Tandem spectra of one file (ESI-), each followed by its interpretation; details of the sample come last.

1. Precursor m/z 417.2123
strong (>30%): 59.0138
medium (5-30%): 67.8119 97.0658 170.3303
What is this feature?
The ion is C20H33O9-. This scan alone may not settle the call. The spectrum may be mixed. Eluted at 11.7 min. CE 30.

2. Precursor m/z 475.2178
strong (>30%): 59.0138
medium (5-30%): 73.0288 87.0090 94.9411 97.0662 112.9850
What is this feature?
Best ion formula, uncertain: C22H35O11-. Another ion of the same compound would help confirm this. The spectrum may be mixed. Eluted at 11.6 min. CE 30.

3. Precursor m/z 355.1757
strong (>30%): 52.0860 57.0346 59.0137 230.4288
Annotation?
The ion is C18H27O7-. Another ion of the same compound would help confirm this. The spectrum may be mixed. Eluted at 11.6 min. CE 30.

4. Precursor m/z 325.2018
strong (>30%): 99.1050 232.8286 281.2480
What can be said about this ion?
Best ion formula, uncertain: C18H29O5-. Another ion of the same compound would help confirm this. The spectrum may be mixed. Eluted at 11.6 min. CE 30.

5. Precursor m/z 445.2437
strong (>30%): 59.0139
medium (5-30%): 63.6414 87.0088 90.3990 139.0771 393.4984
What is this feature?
Best ion formula, uncertain: C22H37O9-. This scan alone may not settle the call. The spectrum may be mixed. Eluted at 11.6 min. CE 30.

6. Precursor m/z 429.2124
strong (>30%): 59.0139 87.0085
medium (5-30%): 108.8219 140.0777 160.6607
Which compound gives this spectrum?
Best ion formula, uncertain: C21H33O9-. This scan alone may not settle the call. The spectrum may be mixed. Eluted at 11.6 min. CE 30.

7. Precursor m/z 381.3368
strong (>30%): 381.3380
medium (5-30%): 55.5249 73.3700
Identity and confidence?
Best ion formula, uncertain: C24H45O3-. This scan alone may not settle the call. The spectrum may be mixed. Eluted at 11.6 min. CE 30.

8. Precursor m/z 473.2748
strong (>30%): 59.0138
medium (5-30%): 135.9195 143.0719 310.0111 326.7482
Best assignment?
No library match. Tentative formulas, best first: C24H41O9-, score 0.29. The spectrum may be mixed. Eluted at 11.6 min. CE 30.

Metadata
Organism: Caenorhabditis elegans
Acquired on: Thermo Orbitrap ID-X Tribrid
Sample: medium: NGM plates with OP50, 51 mM NaCl; material: whole worms (day 1 adults); method: negative mode lipidomics, C18; genotype: osm-8(dr170) ptr-23(dr180) double mutant; time: day 1 adult; chromatography: Reversed phase; Thermo Accucore Vanquish C18+ UHPLC (100 x 2.1mm, 1.5um)
Project: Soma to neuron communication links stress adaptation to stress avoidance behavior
